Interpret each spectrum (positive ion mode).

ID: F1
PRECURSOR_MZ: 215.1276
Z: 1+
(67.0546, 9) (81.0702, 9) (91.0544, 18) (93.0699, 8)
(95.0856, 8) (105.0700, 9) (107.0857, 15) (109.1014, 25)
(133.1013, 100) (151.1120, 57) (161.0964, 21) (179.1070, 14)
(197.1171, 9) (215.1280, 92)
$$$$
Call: Tentatively the lipid FA 11:2;O2 (C11H18O4, [M+H]+). Retention time: 3.1 min.
Fragment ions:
67.0546 = C5H7+ (C6H12O4 lost)
81.0702 = C6H9+ (C5H10O4 lost)
91.0544 = C7H7+ (C4H12O4 lost)
93.0699 = C7H9+ (C4H10O4 lost)
95.0856 = C7H11+ (C4H8O4 lost)
105.0700 = C8H9+ (C3H10O4 lost)
107.0857 = C8H11+ (C3H8O4 lost)
109.1014 = C8H13+ (C3H6O4 lost)
151.1120 = C10H15O+ (CH2O2 + H2O lost)
161.0964 = C11H13O+ (3 H2O lost)
179.1070 = C11H15O2+ (2 H2O lost)
197.1171 = C11H17O3+ (H2O lost)
215.1280 = precursor

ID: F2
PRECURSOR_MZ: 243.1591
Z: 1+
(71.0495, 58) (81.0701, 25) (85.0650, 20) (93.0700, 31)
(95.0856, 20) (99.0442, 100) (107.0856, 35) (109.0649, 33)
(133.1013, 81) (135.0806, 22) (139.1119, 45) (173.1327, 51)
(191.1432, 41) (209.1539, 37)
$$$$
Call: Ion C13H23O4+, likely [M+H]+ of C13H22O4; structure open. Retention time: 3.3 min.
Fragment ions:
71.0495 = C4H7O+ (C9H16O3 lost)
81.0701 = C6H9+ (C7H14O4 lost)
85.0650 = C5H9O+ (C8H14O3 lost)
93.0700 = C7H9+ (C6H14O4 lost)
95.0856 = C7H11+ (C6H12O4 lost)
99.0442 = C5H7O2+ (C8H16O2 lost)
107.0856 = C8H11+ (C5H12O4 lost)
109.0649 = C7H9O+ (C6H14O3 lost)
139.1119 = C9H15O+ (C4H8O3 lost)

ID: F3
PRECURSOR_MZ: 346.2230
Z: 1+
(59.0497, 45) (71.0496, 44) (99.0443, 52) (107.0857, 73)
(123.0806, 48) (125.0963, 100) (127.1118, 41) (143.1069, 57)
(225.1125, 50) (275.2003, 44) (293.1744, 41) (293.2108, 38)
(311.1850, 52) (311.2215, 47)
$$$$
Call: Ion C17H32NO6+, likely [M+NH4]+ of C17H28O6; structure open. Retention time: 3.0 min.
Fragment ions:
59.0497 = C3H7O+
71.0496 = C4H7O+
99.0443 = C5H7O2+
107.0857 = C8H11+
127.1118 = C8H15O+
143.1069 = C8H15O2+
293.1744 = C17H25O4+ (2 H2O + NH3 lost)
311.1850 = C17H27O5+ (H2O + NH3 lost)

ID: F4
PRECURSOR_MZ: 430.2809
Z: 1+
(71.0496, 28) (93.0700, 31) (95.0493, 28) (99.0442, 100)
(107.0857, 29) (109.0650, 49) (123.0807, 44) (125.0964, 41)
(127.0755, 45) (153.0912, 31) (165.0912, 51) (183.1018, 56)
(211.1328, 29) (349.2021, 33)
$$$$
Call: Ion C22H40NO7+, likely [M+NH4]+ of C22H36O7; structure open. A better scan would help confirm this. Retention time: 3.3 min.
Fragment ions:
71.0496 = C4H7O+
93.0700 = C7H9+
95.0493 = C6H7O+
99.0442 = C5H7O2+
107.0857 = C8H11+
109.0650 = C7H9O+
127.0755 = C7H11O2+
153.0912 = C9H13O2+
165.0912 = C10H13O2+
183.1018 = C10H15O3+
211.1328 = C12H19O3+
349.2021 = C20H29O5+ (C2H11NO2 lost)

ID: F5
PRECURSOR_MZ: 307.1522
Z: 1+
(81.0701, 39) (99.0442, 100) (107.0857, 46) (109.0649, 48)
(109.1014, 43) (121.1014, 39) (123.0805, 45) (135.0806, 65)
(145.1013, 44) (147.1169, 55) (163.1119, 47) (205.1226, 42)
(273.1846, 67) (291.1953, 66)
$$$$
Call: Ion C15H24NaO5+, likely [M+Na]+ of C15H24O5; structure open. Retention time: 3.2 min.
Fragment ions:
81.0701 = C6H9+
99.0442 = C5H7O2+
107.0857 = C8H11+
109.0649 = C7H9O+ (C8H15NaO4 lost)
109.1014 = C8H13+ (C7H11NaO5 lost)
135.0806 = C9H11O+ (C6H13NaO4 lost)
145.1013 = C11H13+ (C4H11NaO5 lost)
147.1169 = C11H15+ (C4H9NaO5 lost)
163.1119 = C11H15O+ (C4H9NaO4 lost)
205.1226 = C13H17O2+ (C2H7NaO3 lost)

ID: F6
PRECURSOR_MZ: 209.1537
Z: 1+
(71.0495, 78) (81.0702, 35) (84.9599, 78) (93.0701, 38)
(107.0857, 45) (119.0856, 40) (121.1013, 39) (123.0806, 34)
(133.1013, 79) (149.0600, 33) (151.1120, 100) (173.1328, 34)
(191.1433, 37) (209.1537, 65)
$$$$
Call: Ion C13H21O2+, likely [M+H]+ of C13H20O2; structure open. Retention time: 3.2 min.
Fragment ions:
71.0495 = C4H7O+ (C9H14O lost)
81.0702 = C6H9+ (C7H12O2 lost)
93.0701 = C7H9+ (C6H12O2 lost)
107.0857 = C8H11+ (C5H10O2 lost)
119.0856 = C9H11+ (C4H10O2 lost)
151.1120 = C10H15O+ (C3H6O lost)
173.1328 = C13H17+ (2 H2O lost)
191.1433 = C13H19O+ (H2O lost)
209.1537 = precursor
Candidates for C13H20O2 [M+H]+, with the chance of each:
0.10 CC(=O)C=CC12OC1(C)CCCC2(C)C
0.06 CC(=O)C=CC1C(C)=CC(O)CC1(C)C
0.84 not listed

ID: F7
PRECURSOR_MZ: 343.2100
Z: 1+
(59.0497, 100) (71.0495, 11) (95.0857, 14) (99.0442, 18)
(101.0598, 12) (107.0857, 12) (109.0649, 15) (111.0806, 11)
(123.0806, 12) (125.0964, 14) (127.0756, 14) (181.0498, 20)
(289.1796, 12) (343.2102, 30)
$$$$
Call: Tentative composition C18H31O6+. Retention time: 3.1 min.
Fragment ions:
59.0497 = C3H7O+
71.0495 = C4H7O+
95.0857 = C7H11+
99.0442 = C5H7O2+
101.0598 = C5H9O2+
107.0857 = C8H11+
109.0649 = C7H9O+
111.0806 = C7H11O+
127.0756 = C7H11O2+
181.0498 = C9H9O4+ (C9H22O2 lost)
289.1796 = C18H25O3+ (3 H2O lost)
343.2102 = precursor

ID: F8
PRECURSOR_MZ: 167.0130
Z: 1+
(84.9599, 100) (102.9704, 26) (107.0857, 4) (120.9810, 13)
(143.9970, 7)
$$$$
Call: Likely inorganic or metal-containing ion. Retention time: 3.1 min.

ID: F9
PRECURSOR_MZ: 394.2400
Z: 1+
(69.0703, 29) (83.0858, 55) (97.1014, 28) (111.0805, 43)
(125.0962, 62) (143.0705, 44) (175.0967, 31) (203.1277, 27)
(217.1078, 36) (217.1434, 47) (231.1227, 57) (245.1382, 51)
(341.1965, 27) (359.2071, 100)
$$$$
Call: Fragments with one fitting formula: 97.1014 C7H13+, 83.0858 C6H11+, 69.0703 C5H9+. Retention time: 3.3 min.

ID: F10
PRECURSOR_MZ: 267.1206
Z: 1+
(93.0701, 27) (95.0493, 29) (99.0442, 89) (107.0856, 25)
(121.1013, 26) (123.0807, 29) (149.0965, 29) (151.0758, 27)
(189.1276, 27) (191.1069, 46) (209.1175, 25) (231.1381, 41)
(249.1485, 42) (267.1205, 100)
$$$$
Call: Ion C12H20NaO5+, likely [M+Na]+ of C12H20O5; structure open. Retention time: 3.0 min.
Fragment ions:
93.0701 = C7H9+ (C5H11NaO5 lost)
95.0493 = C6H7O+ (C6H13NaO4 lost)
99.0442 = C5H7O2+ (C7H13NaO3 lost)
107.0856 = C8H11+ (C4H9NaO5 lost)
149.0965 = C10H13O+ (C2H7NaO4 lost)
151.0758 = C9H11O2+ (C3H9NaO3 lost)
191.1069 = C12H15O2+ (H5NaO3 lost)
209.1175 = C12H17O3+ (H3NaO2 lost)
267.1205 = precursor

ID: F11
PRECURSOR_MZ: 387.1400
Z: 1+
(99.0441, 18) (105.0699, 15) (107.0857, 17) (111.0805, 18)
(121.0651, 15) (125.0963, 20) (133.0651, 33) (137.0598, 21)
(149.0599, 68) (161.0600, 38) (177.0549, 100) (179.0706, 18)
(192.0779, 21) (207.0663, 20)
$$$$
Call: Fragments with one fitting formula: 107.0857 C8H11+, 105.0699 C8H9+. Tentative formulas, best first: C16H23N2O9+ (score 0.32, explains 100%). Retention time: 3.1 min.

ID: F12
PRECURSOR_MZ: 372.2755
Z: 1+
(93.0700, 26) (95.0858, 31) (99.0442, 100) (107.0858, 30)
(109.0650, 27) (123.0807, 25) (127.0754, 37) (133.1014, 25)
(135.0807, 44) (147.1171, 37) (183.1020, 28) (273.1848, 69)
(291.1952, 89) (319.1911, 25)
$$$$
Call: Ion C20H38NO5+, likely [M+NH4]+ of C20H34O5; structure open. A better scan would help confirm this. Retention time: 3.2 min.
Fragment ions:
93.0700 = C7H9+
95.0858 = C7H11+
99.0442 = C5H7O2+
107.0858 = C8H11+
109.0650 = C7H9O+
127.0754 = C7H11O2+
135.0807 = C9H11O+
147.1171 = C11H15+
183.1020 = C10H15O3+ (C10H23NO2 lost)
273.1848 = C18H25O2+ (C2H13NO3 lost)
291.1952 = C18H27O3+ (C2H11NO2 lost)

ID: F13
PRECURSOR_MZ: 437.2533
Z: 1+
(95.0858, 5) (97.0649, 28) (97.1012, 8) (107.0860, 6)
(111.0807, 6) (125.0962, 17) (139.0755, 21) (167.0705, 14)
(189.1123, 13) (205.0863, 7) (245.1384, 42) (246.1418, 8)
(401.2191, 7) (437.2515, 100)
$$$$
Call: Tentative formulas, best first: C24H37O7+ (score 0.86, explains 91%). Assuming C24H37O7+: main product ions: 245.1384 C12H21O5+, 205.0863 C12H13O3+, 189.1123 C9H17O4+, 167.0705 C9H11O3+, 139.0755 C8H11O2+, 111.0807 C7H11O+, 107.0860 C8H11+, 97.1012 C7H13+, 97.0649 C6H9O+, 95.0858 C7H11+. Retention time: 3.2 min.

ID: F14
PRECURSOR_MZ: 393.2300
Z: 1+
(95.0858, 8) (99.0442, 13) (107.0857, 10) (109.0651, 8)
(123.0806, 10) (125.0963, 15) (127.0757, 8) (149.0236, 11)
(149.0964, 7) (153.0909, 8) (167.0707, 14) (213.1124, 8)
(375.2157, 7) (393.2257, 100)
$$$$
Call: Tentative composition C22H33O6+. A better scan would help confirm this. Retention time: 3.1 min.
Fragment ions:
95.0858 = C7H11+
99.0442 = C5H7O2+
107.0857 = C8H11+
109.0651 = C7H9O+
127.0757 = C7H11O2+
149.0236 = C8H5O3+
149.0964 = C10H13O+
153.0909 = C9H13O2+
167.0707 = C9H11O3+
213.1124 = C11H17O4+ (C11H16O2 lost)
375.2157 = C22H31O5+ (H2O lost)
393.2257 = precursor

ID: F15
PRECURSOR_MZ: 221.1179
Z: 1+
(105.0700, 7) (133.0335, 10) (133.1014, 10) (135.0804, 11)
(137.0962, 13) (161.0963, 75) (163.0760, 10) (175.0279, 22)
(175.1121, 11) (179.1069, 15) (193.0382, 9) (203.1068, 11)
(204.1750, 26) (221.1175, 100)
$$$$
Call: Ion C13H17O3+, likely [M+H]+ of C13H16O3; structure open. Retention time: 3.2 min.
Fragment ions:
105.0700 = C8H9+ (C5H8O3 lost)
135.0804 = C9H11O+ (C4H6O2 lost)
137.0962 = C9H13O+ (C4H4O2 lost)
161.0963 = C11H13O+ (C2H4O2 lost)
163.0760 = C10H11O2+ (C3H6O lost)
175.1121 = C12H15O+ (CH2O2 lost)
179.1069 = C11H15O2+ (C2H2O lost)
203.1068 = C13H15O2+ (H2O lost)
221.1175 = precursor
Candidates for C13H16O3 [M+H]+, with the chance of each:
0.45 CC(=O)C=CC12OC1(C)C=CC(=O)C2(C)C
0.06 CC(=O)C=CC12C=CCCC1(C)CC(=O)O2
0.04 2-acetyl-5,5,9-trimethyl-1-oxaspiro[3.5]nona-2,8-dien-7-one, CC(=O)C1=CC2(O1)C(C)=CC(=O)CC2(C)C
0.45 not listed

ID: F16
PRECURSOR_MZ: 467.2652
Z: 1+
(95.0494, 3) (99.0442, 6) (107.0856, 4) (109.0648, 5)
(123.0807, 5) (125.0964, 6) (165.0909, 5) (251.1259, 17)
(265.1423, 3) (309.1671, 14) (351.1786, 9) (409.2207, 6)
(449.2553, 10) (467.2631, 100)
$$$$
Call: Precursor loses H2O to 449.2553. Fragments with one fitting formula: 107.0856 C8H11+. Retention time: 3.2 min.

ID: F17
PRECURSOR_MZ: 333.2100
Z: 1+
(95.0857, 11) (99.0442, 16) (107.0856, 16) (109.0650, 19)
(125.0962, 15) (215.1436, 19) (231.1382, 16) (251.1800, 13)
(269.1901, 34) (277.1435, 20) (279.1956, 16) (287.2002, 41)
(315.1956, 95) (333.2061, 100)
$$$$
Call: Fragments with one fitting formula: 107.0856 C8H11+, 95.0857 C7H11+. Retention time: 3.3 min.

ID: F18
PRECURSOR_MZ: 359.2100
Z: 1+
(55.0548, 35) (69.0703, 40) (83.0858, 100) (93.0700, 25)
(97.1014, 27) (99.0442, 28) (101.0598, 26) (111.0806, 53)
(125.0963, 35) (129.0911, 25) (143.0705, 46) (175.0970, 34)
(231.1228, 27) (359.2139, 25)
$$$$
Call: Fragments with one fitting formula: 97.1014 C7H13+, 93.0700 C7H9+, 83.0858 C6H11+, 69.0703 C5H9+, 55.0548 C4H7+. Retention time: 3.3 min.

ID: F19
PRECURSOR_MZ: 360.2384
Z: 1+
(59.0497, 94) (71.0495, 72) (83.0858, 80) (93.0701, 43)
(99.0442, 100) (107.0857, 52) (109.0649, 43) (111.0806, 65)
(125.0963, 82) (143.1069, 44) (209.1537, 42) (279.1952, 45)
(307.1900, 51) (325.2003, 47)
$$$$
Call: Ion C18H34NO6+, likely [M+NH4]+ of C18H30O6; structure open. Retention time: 3.3 min.
Fragment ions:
59.0497 = C3H7O+
71.0495 = C4H7O+
83.0858 = C6H11+
93.0701 = C7H9+
99.0442 = C5H7O2+
107.0857 = C8H11+
109.0649 = C7H9O+
111.0806 = C7H11O+
143.1069 = C8H15O2+
209.1537 = C13H21O2+ (C5H13NO4 lost)
279.1952 = C17H27O3+ (CH7NO3 lost)
307.1900 = C18H27O4+ (2 H2O + NH3 lost)
325.2003 = C18H29O5+ (H2O + NH3 lost)

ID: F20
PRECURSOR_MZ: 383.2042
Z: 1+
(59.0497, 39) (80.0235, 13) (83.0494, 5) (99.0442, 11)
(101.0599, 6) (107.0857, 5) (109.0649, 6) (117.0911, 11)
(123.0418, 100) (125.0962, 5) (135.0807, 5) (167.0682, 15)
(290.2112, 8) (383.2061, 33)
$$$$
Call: Ion C18H32NaO7+, likely [M+Na]+ of C18H32O7; structure open. Another ion of the same compound would help confirm this. Retention time: 3.2 min.
Fragment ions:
59.0497 = C3H7O+
83.0494 = C5H7O+
99.0442 = C5H7O2+
101.0599 = C5H9O2+
107.0857 = C8H11+
109.0649 = C7H9O+
117.0911 = C6H13O2+
123.0418 = C5H8NaO2+
135.0807 = C9H11O+
167.0682 = C7H12NaO3+
383.2061 = precursor

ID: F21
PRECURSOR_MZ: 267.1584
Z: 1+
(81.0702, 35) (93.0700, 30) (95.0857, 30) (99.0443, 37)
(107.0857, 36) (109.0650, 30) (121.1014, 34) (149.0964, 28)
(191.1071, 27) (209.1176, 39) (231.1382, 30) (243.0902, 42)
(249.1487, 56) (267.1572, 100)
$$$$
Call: Precursor loses H2O to 249.1487, 2 H2O to 231.1382. Fragments with one fitting formula: 107.0857 C8H11+, 95.0857 C7H11+, 93.0700 C7H9+, 81.0702 C6H9+. Retention time: 3.2 min.

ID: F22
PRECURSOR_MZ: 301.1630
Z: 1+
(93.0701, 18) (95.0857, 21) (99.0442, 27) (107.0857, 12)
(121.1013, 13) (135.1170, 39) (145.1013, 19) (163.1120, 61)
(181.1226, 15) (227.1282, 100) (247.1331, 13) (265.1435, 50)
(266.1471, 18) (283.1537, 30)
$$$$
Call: Tentative composition C15H25O6+. Another ion of the same compound would help confirm this. Retention time: 3.1 min.
Fragment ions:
93.0701 = C7H9+
95.0857 = C7H11+
99.0442 = C5H7O2+
107.0857 = C8H11+ (C7H14O6 lost)
135.1170 = C10H15+ (C5H10O6 lost)
145.1013 = C11H13+ (C4H12O6 lost)
163.1120 = C11H15O+ (C4H10O5 lost)
181.1226 = C11H17O2+ (C4H8O4 lost)
227.1282 = C12H19O4+ (C3H6O2 lost)
247.1331 = C15H19O3+ (3 H2O lost)
265.1435 = C15H21O4+ (2 H2O lost)
283.1537 = C15H23O5+ (H2O lost)

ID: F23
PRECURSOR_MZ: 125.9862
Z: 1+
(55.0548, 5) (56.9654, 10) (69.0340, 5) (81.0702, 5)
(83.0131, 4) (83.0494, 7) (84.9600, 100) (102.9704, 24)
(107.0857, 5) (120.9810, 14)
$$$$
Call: Likely calcium adduct ion: CaC3H4NO2+. Retention time: 3.3 min.

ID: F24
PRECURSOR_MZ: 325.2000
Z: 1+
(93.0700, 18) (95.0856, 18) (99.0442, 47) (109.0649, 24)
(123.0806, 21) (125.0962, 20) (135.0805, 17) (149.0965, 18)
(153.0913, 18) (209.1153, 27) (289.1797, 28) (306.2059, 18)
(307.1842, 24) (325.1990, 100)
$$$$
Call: Tentative composition C18H29O5+. Retention time: 3.1 min.
Fragment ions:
93.0700 = C7H9+
95.0856 = C7H11+
99.0442 = C5H7O2+
109.0649 = C7H9O+
135.0805 = C9H11O+ (C9H18O4 lost)
149.0965 = C10H13O+ (C8H16O4 lost)
153.0913 = C9H13O2+ (C9H16O3 lost)
289.1797 = C18H25O3+ (2 H2O lost)
325.1990 = precursor

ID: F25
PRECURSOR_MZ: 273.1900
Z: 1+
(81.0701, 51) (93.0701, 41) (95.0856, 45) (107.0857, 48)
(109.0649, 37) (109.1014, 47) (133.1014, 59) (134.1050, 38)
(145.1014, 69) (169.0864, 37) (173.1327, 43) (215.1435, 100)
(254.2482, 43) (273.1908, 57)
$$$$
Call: Ion C14H26NO4+, likely [M+NH4]+ of C14H22O4; structure open. What was isolated is the M+1 isotope of that ion. Retention time: 3.2 min.

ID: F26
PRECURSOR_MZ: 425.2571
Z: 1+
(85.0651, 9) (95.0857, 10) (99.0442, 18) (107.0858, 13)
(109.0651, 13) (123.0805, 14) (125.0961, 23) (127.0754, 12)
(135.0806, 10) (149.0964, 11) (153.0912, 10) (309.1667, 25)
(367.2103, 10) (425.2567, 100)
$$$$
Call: Fragments with one fitting formula: 107.0858 C8H11+, 95.0857 C7H11+. Tentative formulas, best first: C22H38N2O4P+ (score 0.15, explains 91%). Retention time: 3.1 min.

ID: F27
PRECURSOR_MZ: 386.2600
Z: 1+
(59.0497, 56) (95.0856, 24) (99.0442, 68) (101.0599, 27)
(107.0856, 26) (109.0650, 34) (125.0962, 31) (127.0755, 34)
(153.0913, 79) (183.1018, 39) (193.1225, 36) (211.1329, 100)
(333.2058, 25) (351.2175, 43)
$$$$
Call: Fragments with one fitting formula: 107.0856 C8H11+, 95.0856 C7H11+, 59.0497 C3H7O+. Retention time: 3.2 min.

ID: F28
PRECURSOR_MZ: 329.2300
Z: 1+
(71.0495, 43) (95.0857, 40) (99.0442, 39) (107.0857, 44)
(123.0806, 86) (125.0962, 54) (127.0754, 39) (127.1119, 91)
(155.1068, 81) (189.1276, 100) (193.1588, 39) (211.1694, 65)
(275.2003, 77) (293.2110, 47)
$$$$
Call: Ion C18H33O5+, likely [M+H]+ of C18H32O5; structure open. Retention time: 3.2 min.
Fragment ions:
71.0495 = C4H7O+
95.0857 = C7H11+
99.0442 = C5H7O2+
107.0857 = C8H11+
127.0754 = C7H11O2+
127.1119 = C8H15O+
155.1068 = C9H15O2+ (C9H18O3 lost)
193.1588 = C13H21O+ (C5H12O4 lost)
211.1694 = C13H23O2+ (C5H10O3 lost)
275.2003 = C18H27O2+ (3 H2O lost)
293.2110 = C18H29O3+ (2 H2O lost)

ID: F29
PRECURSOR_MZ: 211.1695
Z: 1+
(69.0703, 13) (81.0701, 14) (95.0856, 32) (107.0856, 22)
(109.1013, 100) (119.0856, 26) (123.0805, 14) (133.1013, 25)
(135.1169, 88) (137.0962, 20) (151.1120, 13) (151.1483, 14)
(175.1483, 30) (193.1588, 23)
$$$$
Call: Ion C13H23O2+, likely [M+H]+ of C13H22O2; structure open. Retention time: 3.2 min.
Fragment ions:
69.0703 = C5H9+ (C8H14O2 lost)
81.0701 = C6H9+ (C7H14O2 lost)
95.0856 = C7H11+ (C6H12O2 lost)
107.0856 = C8H11+ (C5H12O2 lost)
109.1013 = C8H13+ (C5H10O2 lost)
135.1169 = C10H15+ (C3H8O2 lost)
137.0962 = C9H13O+ (C4H10O lost)
151.1120 = C10H15O+ (C3H8O lost)
151.1483 = C11H19+ (C2H4O2 lost)
175.1483 = C13H19+ (2 H2O lost)
193.1588 = C13H21O+ (H2O lost)

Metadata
Species: Homo sapiens
Instrument: Q Exactive
Run details: material: vagina; extract: ethanol-water (9:1); clinical group: healthy; method: C18 positive ESI, Q Exactive
Dataset: Amerindians UrbanizationGradient
Keywords: feces, urine, skin, urban
MassIVE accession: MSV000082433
